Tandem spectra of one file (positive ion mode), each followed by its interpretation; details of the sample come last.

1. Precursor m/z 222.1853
73.0473 ; intensité 5,
91.0577 ; intensité 4,
107.0494 ; intensité 45 C7H7O+,
121.0277 ; intensité 4,
121.0651 ; intensité 32 C8H9O+,
135.0800 ; intensité 13 C9H11O+ (loss of C5H13N),
176.0698 ; intensité 7,
177.1277 ; intensité 4 C12H17O+ (loss of C2H7N),
204.1019 ; intensité 7,
222.1853 ; intensité 100 precursor
Annotation: Ion formula probably C14H24NO+. The call may need more than this one scan. (p = 0.78). Eluted at 205 s.

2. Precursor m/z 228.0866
57.0704 ; intensité 28 C4H9+,
118.0499 ; intensité 100 C4H8NO3+,
119.0487 ; intensité 43 C8H7O+,
121.0646 ; intensité 22 C8H9O+,
124.0755 ; intensité 22 C7H10NO+,
149.0599 ; intensité 40 C9H9O2+ (loss of CH5NO3),
167.1937 ; intensité 20
Annotation: Likely formula C10H13NO5 ([M+H]+, ion C10H14NO5+). (p = 0.90). Eluted at 207 s.
Chance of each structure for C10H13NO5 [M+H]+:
- [2-hydroxy-3-(2-hydroxyphenoxy)propyl] carbamate, NC(=O)OCC(O)COc1ccccc1O: 42%
- not listed: 58%

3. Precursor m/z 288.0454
84.0813 ; intensité 76 C5H10N+,
150.0773 ; intensité 11 C6H8N5+,
191.1166 ; intensité 65 C9H13N5+•,
192.1243 ; intensité 100 C9H14N5+ (loss of HBrO),
202.9799 ; intensité 15,
214.9928 ; intensité 29 C6H8BrN4+ (loss of C3H7NO),
227.9873 ; intensité 21,
242.0033 ; intensité 28 C7H9BrN5+ (loss of C2H6O),
271.0423 ; intensité 93 C9H14BrN5+•,
288.0464 ; intensité 48 precursor
Annotation: Ion formula probably C9H15BrN5O+. (p = 0.70). Eluted at 244 s.

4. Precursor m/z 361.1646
143.0829 ; intensité 56,
173.0959 ; intensité 41 C12H13O+,
211.1125 ; intensité 44 C15H15O+,
227.1071 ; intensité 50 C15H15O2+,
241.1234 ; intensité 49 C16H17O2+,
255.1370 ; intensité 39,
269.1527 ; intensité 39,
297.1480 ; intensité 44,
343.1577 ; intensité 52,
361.1677 ; intensité 100 precursor
Annotation: Likely formula C20H24O6 ([M+H]+, ion C20H25O6+). (p = 0.84). Eluted at 255 s.

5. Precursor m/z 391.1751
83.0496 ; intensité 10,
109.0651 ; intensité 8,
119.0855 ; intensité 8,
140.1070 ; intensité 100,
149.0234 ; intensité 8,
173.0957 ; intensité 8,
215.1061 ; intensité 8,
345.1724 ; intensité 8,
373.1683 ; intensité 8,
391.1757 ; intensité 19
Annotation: Ion formula probably C21H27O7+. Much of the strong signal is not assigned to this ion. Eluted at 264 s.

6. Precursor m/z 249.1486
55.0185 ; intensité 100 C3H3O+,
119.0858 ; intensité 37 C9H11+,
147.0803 ; intensité 56 C10H11O+,
159.0204 ; intensité 77,
161.0961 ; intensité 39 C11H13O+ (loss of C4H8O2),
189.0904 ; intensité 42 C12H13O2+ (loss of C3H8O),
203.1066 ; intensité 38 C13H15O2+ (loss of C2H6O),
213.0314 ; intensité 96,
231.0435 ; intensité 55,
249.1483 ; intensité 51 precursor
Annotation: Likely formula C15H20O3 ([M+H]+, ion C15H21O3+). (p = 0.76). Eluted at 277 s.

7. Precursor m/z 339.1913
89.0602 ; intensité 11,
95.0860 ; intensité 7 C7H11+,
119.0859 ; intensité 7 C9H11+,
123.0807 ; intensité 7 C8H11O+,
126.0919 ; intensité 6 C7H12NO+,
136.0759 ; intensité 15 C8H10NO+,
161.0960 ; intensité 8 C11H13O+,
164.0706 ; intensité 100 C9H10NO2+,
182.0814 ; intensité 43 C9H12NO3+,
187.1115 ; intensité 9 C13H15O+
Annotation: Ion formula probably C17H27N2O5+. (p = 0.59). Eluted at 279 s.

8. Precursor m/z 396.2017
57.0705 ; intensité 11 C4H9+,
59.0498 ; intensité 8 C3H7O+,
74.0970 ; intensité 100 C4H12N+,
107.0850 ; intensité 4,
114.0917 ; intensité 22 C6H12NO+,
131.0704 ; intensité 4 C6H11O3+,
135.0807 ; intensité 4 C9H11O+,
315.1587 ; intensité 4 C19H23O4+ (loss of CH7NO3),
361.1656 ; intensité 9 C20H25O6+ (loss of H2O + NH3),
379.1772 ; intensité 5
Annotation: Ion formula probably C20H30NO7+. (p = 0.79). Eluted at 297 s.

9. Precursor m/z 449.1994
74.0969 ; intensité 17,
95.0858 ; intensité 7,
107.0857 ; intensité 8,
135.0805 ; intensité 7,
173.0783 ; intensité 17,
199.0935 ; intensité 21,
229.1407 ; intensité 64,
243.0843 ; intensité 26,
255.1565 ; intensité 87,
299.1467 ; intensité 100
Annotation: Small ions: 135.0805 C9H11O+, 107.0857 C8H11+, 95.0858 C7H11+, 74.0969 C4H12N+. Formula: undetermined. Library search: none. Eluted at 300 s.

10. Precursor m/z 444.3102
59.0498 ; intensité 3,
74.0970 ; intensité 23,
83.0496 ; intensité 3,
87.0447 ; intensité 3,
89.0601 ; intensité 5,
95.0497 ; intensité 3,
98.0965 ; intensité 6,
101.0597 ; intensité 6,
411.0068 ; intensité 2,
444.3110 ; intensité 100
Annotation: Ranked ion formulas (unconfirmed): C27H42NO4+ (86% of fragment height). The first would be C27H41NO4 as [M+H]+. Under C27H42NO4+: assigned ions: 101.0597 C5H9O2+, 98.0965 C6H12N+, 95.0497 C6H7O+, 87.0447 C4H7O2+, 83.0496 C5H7O+, 74.0970 C4H12N+, 59.0498 C3H7O+. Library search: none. Eluted at 308 s.

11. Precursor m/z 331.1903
105.0699 ; intensité 53 C8H9+,
109.0650 ; intensité 53 C7H9O+,
157.1012 ; intensité 56 C12H13+,
173.0955 ; intensité 65 C12H13O+,
197.1312 ; intensité 55,
225.1263 ; intensité 63,
267.1368 ; intensité 62,
273.1665 ; intensité 100,
285.1473 ; intensité 78,
313.1457 ; intensité 80
Annotation: Ion formula C20H27O4+; adduct and structure open. (p = 0.97). Eluted at 315 s.

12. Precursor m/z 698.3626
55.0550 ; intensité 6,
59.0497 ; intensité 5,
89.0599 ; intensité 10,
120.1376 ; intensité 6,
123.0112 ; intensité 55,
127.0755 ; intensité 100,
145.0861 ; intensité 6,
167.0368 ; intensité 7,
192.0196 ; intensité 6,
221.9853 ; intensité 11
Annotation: Small ions: 145.0861 C7H13O3+, 127.0755 C7H11O2+, 89.0599 C4H9O2+, 59.0497 C3H7O+. Formula: undetermined. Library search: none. Eluted at 319 s.

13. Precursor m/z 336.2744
57.0705 ; intensité 10 C4H9+,
74.0970 ; intensité 100 C4H12N+,
81.0701 ; intensité 4 C6H9+,
105.0336 ; intensité 5 C7H5O+,
122.0602 ; intensité 5 C7H8NO+,
244.1403 ; intensité 6,
264.2119 ; intensité 4,
272.1722 ; intensité 6,
304.1052 ; intensité 6
Annotation: Ion formula probably C17H38NO5+. (p = 0.53). Eluted at 348 s.

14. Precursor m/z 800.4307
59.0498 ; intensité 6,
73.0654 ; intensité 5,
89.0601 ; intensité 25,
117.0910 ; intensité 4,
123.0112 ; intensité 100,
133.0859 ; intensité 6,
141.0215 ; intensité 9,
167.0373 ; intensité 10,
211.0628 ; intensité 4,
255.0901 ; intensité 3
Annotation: Small ions: 133.0859 C6H13O3+, 89.0601 C4H9O2+, 73.0654 C4H9O+. Formula: undetermined. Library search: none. Eluted at 358 s.

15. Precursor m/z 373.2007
95.0861 ; intensité 73 C7H11+,
105.0704 ; intensité 59 C8H9+,
107.0857 ; intensité 56 C8H11+,
119.0857 ; intensité 50 C9H11+,
121.0653 ; intensité 59 C8H9O+,
133.1014 ; intensité 46 C10H13+,
149.0964 ; intensité 49 C10H13O+,
157.1004 ; intensité 53,
273.1311 ; intensité 100,
327.1972 ; intensité 47
Annotation: Ion formula C22H29O5+; adduct and structure open. (p = 0.97). Eluted at 367 s.

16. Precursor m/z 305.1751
69.0703 ; intensité 7 C5H9+,
81.0702 ; intensité 6 C6H9+,
119.0857 ; intensité 7 C9H11+,
145.1011 ; intensité 6 C11H13+,
173.0961 ; intensité 6 C12H13O+,
213.1276 ; intensité 6 C15H17O+ (loss of C3H8O3),
241.1594 ; intensité 6 C17H21O+ (loss of CH2O2 + H2O),
259.1691 ; intensité 12 C17H23O2+ (loss of CH2O2),
287.1624 ; intensité 18,
305.1760 ; intensité 100 precursor
Annotation: Ion formula C18H25O4+; adduct and structure open. (p = 0.98). Eluted at 377 s.

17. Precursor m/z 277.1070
109.1012 ; intensité 12 C8H13+,
133.1011 ; intensité 8 C10H13+,
159.0438 ; intensité 13 C10H7O2+,
177.0545 ; intensité 12 C10H9O3+,
207.0652 ; intensité 100 C11H11O4+ (loss of C4H6O),
217.7652 ; intensité 10,
217.7910 ; intensité 18,
231.1380 ; intensité 9,
235.0971 ; intensité 8 C13H15O4+ (loss of C2H2O),
259.1689 ; intensité 9
Annotation: Likely formula C15H16O5 ([M+H]+, ion C15H17O5+). (p = 0.84). Eluted at 396 s.
Chance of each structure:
- COc1c(C)c2c(c(O)c1CC=C(C)C=O)C(=O)OC2 as [M+H]+: 42%
- COc1c(C)c2c(c(O)c1CCC(C)C(=O)O)C(=O)OC2 as [M+H-H2O]+: 6%
- not listed: 52%

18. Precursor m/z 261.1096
95.0858 ; intensité 8 C7H11+,
133.1012 ; intensité 8 C10H13+,
145.1004 ; intensité 9,
159.1167 ; intensité 7 C12H15+,
187.1107 ; intensité 8,
215.1059 ; intensité 11,
215.1422 ; intensité 11,
243.1010 ; intensité 8,
243.1380 ; intensité 10,
261.1102 ; intensité 100 precursor
Annotation: Likely formula C13H18O4 ([M+Na]+, ion C13H18NaO4+). This scan alone may not settle the call. (p = 0.83). Eluted at 405 s.

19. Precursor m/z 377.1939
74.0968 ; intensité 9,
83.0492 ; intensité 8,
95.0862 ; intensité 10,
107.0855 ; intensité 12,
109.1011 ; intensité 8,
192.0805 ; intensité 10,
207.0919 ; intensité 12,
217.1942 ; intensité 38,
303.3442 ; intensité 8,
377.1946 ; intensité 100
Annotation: Small ions: 109.1011 C8H13+, 107.0855 C8H11+, 95.0862 C7H11+, 83.0492 C5H7O+, 74.0968 C4H12N+. Formula: undetermined. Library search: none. Eluted at 427 s.

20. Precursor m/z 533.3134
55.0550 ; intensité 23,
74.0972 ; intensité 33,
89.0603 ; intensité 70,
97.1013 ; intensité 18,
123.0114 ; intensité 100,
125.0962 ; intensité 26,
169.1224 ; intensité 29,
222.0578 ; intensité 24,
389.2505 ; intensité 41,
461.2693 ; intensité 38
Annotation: Small ions: 169.1224 C10H17O2+, 125.0962 C8H13O+, 97.1013 C7H13+, 89.0603 C4H9O2+. Formula: undetermined. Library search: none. Eluted at 435 s.

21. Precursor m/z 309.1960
86.0604 ; intensité 9 C4H8NO+,
119.0859 ; intensité 8 C9H11+,
152.1069 ; intensité 100 C9H14NO+,
155.0854 ; intensité 52 C12H11+,
156.0933 ; intensité 15 C12H12+•,
169.1007 ; intensité 8 C13H13+,
179.1180 ; intensité 83 C10H15N2O+,
197.1325 ; intensité 19 C15H17+,
207.1166 ; intensité 11 C16H15+,
224.1429 ; intensité 77 C16H18N+ (loss of C4H7NO)
Annotation: Ion formula probably C20H25N2O+. (p = 0.84). Eluted at 446 s.

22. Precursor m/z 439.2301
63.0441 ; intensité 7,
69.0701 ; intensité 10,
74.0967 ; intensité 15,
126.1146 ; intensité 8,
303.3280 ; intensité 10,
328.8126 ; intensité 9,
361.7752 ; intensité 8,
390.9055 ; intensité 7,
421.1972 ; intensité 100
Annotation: Small ions: 74.0967 C4H12N+, 69.0701 C5H9+, 63.0441 C2H7O2+. Formula: undetermined. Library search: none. Eluted at 483 s.

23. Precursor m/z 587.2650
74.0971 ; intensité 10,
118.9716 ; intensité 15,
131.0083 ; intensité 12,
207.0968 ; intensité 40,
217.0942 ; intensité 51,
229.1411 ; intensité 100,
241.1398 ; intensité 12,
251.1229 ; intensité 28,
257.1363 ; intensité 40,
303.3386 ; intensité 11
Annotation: Formula: undetermined. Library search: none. Eluted at 518 s.

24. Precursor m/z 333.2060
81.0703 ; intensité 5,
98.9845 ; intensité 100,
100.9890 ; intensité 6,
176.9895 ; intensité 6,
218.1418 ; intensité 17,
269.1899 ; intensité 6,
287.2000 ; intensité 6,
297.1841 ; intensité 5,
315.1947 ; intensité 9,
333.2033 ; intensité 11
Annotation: Ion formula probably C20H29O4+. Another ion of the same compound would help confirm this. Much of the strong signal is not assigned to this ion. Eluted at 523 s.

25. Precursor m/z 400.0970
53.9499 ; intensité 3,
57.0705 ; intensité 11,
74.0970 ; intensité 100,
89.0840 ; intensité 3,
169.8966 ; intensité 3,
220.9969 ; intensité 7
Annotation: Small ions: 74.0970 C4H12N+, 57.0705 C4H9+. Formula: undetermined. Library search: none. Eluted at 525 s.

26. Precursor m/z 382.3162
57.0705 ; intensité 15 C4H9+,
59.0498 ; intensité 100 C3H7O+,
74.0970 ; intensité 13,
89.0602 ; intensité 4 C4H9O2+,
115.1122 ; intensité 9 C7H15O+,
173.1533 ; intensité 8 C10H21O2+,
217.1854 ; intensité 30,
231.9023 ; intensité 4,
303.3112 ; intensité 4,
303.3440 ; intensité 5
Annotation: Likely formula C19H40O6 ([M+NH4]+, ion C19H44NO6+). Class: Organooxygen compounds. (p = 0.89). Eluted at 542 s.
Chance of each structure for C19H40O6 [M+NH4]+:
- 5,8,11,14-tetramethyl-4,7,10,13,16-pentaoxaicosan-2-ol, CCCCOCC(C)OCC(C)OCC(C)OCC(C)OCC(C)O: 12%
- CCCCOC(C)COC(C)COC(C)COC(C)COC(C)CO: 10%
- CC(C)COC(C)COC(C)COC(C)COC(C)COC(C)CO: 4%
- not listed: 74%

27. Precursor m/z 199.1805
73.0652 ; intensité 6 C4H9O+,
74.0970 ; intensité 100 C4H12N+,
81.0341 ; intensité 14 C5H5O+,
83.0859 ; intensité 8 C6H11+,
86.0603 ; intensité 8 C4H8NO+,
100.0761 ; intensité 30 C5H10NO+ (loss of C6H13N),
109.0284 ; intensité 6,
113.0595 ; intensité 8,
141.0546 ; intensité 5,
157.1009 ; intensité 12
Annotation: Likely formula C11H22N2O ([M+H]+, ion C11H23N2O+). Class: Organic carbonic acids and derivatives. (p = 0.88). Eluted at 547 s.
Chance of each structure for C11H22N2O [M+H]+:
- 3-cyclohexyl-1,1-diethylurea, CCN(CC)C(=O)NC1CCCCC1: 20%
- not listed: 80%

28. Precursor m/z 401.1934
61.9132 ; intensité 1,
75.9888 ; intensité 1,
177.0884 ; intensité 13 C9H14NaO2+,
187.1487 ; intensité 2 C14H19+,
229.1414 ; intensité 14 C10H22NaO4+,
383.7763 ; intensité 1,
401.1928 ; intensité 100 precursor
Annotation: Ion formula probably C21H30NaO6+. (p = 0.87). Eluted at 549 s.

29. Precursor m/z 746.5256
57.0342 ; intensité 8 C3H5O+,
59.0498 ; intensité 100 C3H7O+,
73.0290 ; intensité 95 C3H5O2+,
103.0756 ; intensité 11 C5H11O2+,
113.0600 ; intensité 17 C6H9O2+,
117.0550 ; intensité 3,
117.0914 ; intensité 10 C6H13O2+,
131.0704 ; intensité 95 C6H11O3+,
189.1124 ; intensité 4 C9H17O4+,
217.9817 ; intensité 8
Annotation: [M+NH4]+ of C36H72O14; best candidate, uncertain: CC(O)COC(C)COC(C)COC(C)COC(C)COC(C)COC(C)COC(C)COC(C)COC(C)COC(C)COCCC(=O)O. (p = 0.66). Eluted at 554 s.
Chance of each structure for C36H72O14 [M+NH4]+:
- CC(O)COC(C)COC(C)COC(C)COC(C)COC(C)COC(C)COC(C)COC(C)COC(C)COC(C)COCCC(=O)O: 66%
- not listed: 34%

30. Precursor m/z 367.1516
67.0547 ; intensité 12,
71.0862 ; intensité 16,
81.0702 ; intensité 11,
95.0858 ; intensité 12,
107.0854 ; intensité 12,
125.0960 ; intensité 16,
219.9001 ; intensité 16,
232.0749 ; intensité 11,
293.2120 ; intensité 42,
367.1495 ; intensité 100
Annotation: Small ions: 125.0960 C8H13O+, 107.0854 C8H11+, 95.0858 C7H11+, 81.0702 C6H9+, 67.0547 C5H7+. Formula: undetermined. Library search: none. Eluted at 559 s.

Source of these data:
Source given for the study: environmental samples
Mass spectrometer: Q Exactive HF
Preparation in this study: Solid phase extraction of river water on C18, HLB or PPL cartridges; analysis by LC-MS/MS on a Q Exactive HF.
Material: river water dissolved organic matter
Extract: HLB solid phase extraction
Study: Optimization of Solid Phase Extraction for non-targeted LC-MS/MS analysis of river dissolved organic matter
